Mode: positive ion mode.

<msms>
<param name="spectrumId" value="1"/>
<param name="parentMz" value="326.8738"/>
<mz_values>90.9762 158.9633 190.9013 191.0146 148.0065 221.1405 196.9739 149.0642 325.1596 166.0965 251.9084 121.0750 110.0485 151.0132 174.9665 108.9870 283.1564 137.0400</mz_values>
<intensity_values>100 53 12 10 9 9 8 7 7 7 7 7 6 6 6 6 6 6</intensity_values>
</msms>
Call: Reads as salt cluster ion (C2H4O4Cl2F3Na3K+). This scan alone may not settle the call. Confidence 0.93. Retention time: 561 s.

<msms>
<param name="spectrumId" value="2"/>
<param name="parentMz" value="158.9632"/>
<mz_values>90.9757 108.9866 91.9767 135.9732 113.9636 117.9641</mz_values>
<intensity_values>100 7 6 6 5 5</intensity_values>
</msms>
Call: Reads as inorganic or metal-containing ion. Confidence 0.80. Retention time: 551 s.

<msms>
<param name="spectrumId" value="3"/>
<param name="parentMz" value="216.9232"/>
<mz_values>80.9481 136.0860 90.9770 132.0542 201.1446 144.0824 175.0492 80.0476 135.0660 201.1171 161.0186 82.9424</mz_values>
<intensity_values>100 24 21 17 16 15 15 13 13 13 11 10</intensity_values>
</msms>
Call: Reads as salt cluster ion (C2H2O4ClNa4+). This scan alone may not settle the call. Confidence 0.95. Retention time: 553 s.

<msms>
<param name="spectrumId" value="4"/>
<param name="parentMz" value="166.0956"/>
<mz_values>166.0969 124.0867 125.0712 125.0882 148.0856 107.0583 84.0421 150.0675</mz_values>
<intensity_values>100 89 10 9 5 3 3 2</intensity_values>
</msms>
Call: Tentative composition C10H13O2+. What was isolated is the M+1 isotope of that ion. Retention time: 566 s.

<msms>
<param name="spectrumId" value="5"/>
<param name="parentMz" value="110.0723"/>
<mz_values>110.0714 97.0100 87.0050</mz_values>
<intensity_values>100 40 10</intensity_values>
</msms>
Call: Composition C5H8N3+; not identified further. This scan alone may not settle the call. Retention time: 540 s.

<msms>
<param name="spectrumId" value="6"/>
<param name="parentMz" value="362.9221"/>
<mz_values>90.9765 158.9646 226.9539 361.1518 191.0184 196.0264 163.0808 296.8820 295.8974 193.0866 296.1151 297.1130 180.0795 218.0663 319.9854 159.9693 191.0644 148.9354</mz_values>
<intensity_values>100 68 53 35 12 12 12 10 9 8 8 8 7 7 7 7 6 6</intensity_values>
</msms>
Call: Reads as inorganic or metal-containing ion. Confidence 0.80. Retention time: 578 s.

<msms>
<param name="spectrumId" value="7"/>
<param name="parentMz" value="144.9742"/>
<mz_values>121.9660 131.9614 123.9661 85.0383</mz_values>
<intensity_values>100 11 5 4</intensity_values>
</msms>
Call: Reads as inorganic or metal-containing ion. Confidence 0.80. Retention time: 564 s.

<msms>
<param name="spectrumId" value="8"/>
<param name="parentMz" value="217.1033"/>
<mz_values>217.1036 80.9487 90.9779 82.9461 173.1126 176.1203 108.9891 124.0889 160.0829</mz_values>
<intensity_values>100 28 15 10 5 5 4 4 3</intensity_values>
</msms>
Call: Reads as inorganic or metal-containing ion. Confidence 0.80. Retention time: 540 s.

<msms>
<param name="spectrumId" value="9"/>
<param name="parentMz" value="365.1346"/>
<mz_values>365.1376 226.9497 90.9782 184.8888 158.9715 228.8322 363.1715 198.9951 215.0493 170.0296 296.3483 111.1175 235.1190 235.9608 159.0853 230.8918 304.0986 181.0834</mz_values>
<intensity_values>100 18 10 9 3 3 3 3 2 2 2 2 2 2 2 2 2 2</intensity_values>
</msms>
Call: Tentative composition C20H22NaO5+. This scan alone may not settle the call. Retention time: 561 s.

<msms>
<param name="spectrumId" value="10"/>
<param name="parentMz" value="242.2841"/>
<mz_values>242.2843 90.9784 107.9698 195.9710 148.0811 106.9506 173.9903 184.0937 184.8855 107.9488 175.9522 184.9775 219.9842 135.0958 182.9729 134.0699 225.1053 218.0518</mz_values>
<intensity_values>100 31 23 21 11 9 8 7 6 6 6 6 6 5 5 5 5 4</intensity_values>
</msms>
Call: Tentative composition C16H36N+. Retention time: 569 s.

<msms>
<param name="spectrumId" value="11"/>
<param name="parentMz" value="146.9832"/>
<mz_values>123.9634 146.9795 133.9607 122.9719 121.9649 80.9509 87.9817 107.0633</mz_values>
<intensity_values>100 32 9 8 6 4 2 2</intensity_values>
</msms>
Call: Reads as inorganic or metal-containing ion. Confidence 0.80. Retention time: 574 s.

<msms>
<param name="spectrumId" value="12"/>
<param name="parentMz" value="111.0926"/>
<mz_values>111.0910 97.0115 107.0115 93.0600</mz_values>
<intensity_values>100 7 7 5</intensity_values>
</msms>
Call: Tentative composition C6H11N2+. This scan alone may not settle the call. Retention time: 569 s.

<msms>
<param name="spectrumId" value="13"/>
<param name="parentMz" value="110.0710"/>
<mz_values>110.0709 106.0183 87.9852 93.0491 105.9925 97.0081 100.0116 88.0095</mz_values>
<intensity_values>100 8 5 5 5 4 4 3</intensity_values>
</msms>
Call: Composition C5H8N3+; not identified further. This scan alone may not settle the call. Retention time: 556 s.

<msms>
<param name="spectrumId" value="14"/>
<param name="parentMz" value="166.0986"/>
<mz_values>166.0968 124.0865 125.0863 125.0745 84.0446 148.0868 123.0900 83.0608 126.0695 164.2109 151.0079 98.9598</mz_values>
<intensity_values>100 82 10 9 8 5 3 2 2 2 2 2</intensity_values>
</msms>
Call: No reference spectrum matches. Tentative formulas, best first: C8H12N3O+, score 0.27. Fragments with one fitting formula: 84.0446 C4H6NO+. Retention time: 579 s.

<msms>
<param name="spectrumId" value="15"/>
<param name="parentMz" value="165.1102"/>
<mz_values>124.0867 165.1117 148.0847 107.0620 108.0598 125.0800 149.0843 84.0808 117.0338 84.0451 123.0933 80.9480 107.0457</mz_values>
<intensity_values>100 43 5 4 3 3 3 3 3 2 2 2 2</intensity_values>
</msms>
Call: Tentative composition C6H14N4Na+. This spectrum alone may not be enough to confirm it. Confidence 0.61. Retention time: 550 s.
Peaks:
  124.0867 C6H10N3+
  148.0847 C6H11N3Na+
  165.1117 C6H14N4Na+ (precursor)

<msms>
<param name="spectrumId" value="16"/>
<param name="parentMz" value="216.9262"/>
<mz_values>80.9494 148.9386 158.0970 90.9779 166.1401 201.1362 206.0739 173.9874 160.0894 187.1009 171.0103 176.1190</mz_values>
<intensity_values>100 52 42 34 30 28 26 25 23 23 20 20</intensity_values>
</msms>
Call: Reads as inorganic or metal-containing ion. This scan alone may not settle the call. Confidence 0.74. Retention time: 551 s.

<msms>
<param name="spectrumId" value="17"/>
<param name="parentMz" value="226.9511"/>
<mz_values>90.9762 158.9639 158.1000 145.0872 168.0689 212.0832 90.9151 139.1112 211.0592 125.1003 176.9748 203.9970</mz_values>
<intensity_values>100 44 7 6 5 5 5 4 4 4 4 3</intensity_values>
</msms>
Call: Reads as salt cluster ion (C3HO4F3Na3+). This scan alone may not settle the call. Confidence 0.92. Retention time: 552 s.

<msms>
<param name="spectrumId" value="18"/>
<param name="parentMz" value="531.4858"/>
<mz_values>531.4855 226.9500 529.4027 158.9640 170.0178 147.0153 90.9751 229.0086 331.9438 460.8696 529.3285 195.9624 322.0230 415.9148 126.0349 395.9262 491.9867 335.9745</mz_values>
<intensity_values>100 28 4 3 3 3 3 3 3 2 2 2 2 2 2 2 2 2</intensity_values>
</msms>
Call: Composition C32H64N2NaO2+; not identified further. This ion alone may not settle the call. Retention time: 577 s.

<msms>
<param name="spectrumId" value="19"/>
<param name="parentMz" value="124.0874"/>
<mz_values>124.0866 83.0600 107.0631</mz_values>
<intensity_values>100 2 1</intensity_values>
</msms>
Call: Composition C6H10N3+; not identified further. This scan alone may not settle the call. Confidence 0.96. Retention time: 557 s.
Peaks:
  83.0600 C4H7N2+
  124.0866 C6H10N3+ (precursor)

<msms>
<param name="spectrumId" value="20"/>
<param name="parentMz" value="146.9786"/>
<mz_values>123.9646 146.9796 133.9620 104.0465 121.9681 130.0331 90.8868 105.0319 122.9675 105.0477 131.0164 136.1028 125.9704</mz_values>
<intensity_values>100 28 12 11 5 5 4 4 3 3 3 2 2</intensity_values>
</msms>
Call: Reads as inorganic or metal-containing ion. Confidence 0.80. Retention time: 538 s.

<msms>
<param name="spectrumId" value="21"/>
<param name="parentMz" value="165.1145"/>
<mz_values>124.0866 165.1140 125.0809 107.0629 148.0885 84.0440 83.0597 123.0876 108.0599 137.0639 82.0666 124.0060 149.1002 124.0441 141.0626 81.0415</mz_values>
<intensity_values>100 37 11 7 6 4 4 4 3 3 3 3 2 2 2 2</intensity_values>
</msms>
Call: Tentative composition C8H13N4+. This scan alone may not settle the call. Confidence 0.87. Retention time: 573 s.
Peaks:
  124.0866 C6H10N3+
  125.0809 C5H9N4+
  165.1140 C8H13N4+ (precursor)

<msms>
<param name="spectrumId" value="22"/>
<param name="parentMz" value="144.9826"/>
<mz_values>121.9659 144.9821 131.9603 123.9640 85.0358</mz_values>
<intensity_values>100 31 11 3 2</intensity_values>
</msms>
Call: Reads as inorganic or metal-containing ion. Confidence 0.80. Retention time: 551 s.

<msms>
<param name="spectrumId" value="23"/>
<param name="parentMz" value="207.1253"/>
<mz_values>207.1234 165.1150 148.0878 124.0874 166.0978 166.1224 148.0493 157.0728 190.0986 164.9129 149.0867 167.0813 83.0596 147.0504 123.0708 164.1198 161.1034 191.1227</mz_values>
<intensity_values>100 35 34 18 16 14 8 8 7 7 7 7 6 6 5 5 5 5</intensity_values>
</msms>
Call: Composition C10H15N4O+; not identified further. Confidence 1.00. Retention time: 563 s.
Peaks:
  83.0596 C4H7N2+
  124.0874 C6H10N3+
  148.0493 C7H6N3O+
  148.0878 C8H10N3+
  166.0978 C8H12N3O+
  190.0986 C10H12N3O+
  207.1234 C10H15N4O+ (precursor)

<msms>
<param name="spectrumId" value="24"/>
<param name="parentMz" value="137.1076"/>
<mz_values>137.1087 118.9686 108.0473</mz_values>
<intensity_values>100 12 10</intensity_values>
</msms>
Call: Tentative composition C8H13N2+. This scan alone may not settle the call. Retention time: 586 s.

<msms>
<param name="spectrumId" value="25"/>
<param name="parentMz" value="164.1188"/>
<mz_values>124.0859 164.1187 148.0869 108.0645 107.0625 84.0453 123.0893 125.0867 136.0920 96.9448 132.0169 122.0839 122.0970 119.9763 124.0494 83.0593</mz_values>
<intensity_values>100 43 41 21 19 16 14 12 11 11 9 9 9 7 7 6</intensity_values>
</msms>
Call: Likely formula C9H13N3 ([M+H]+, ion C9H14N3+). This scan alone may not settle the call. Confidence 0.80. Retention time: 578 s.
Peaks:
  83.0593 C4H7N2+
  122.0970 C8H12N+
  124.0859 C6H10N3+
  148.0869 C8H10N3+
  164.1187 C9H14N3+ (precursor)

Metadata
MS platform: impact
Study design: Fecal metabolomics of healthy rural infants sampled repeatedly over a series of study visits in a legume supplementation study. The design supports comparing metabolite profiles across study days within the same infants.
Run type: blank
Method: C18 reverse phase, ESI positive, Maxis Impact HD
Dataset: Malawi Legume Study
MassIVE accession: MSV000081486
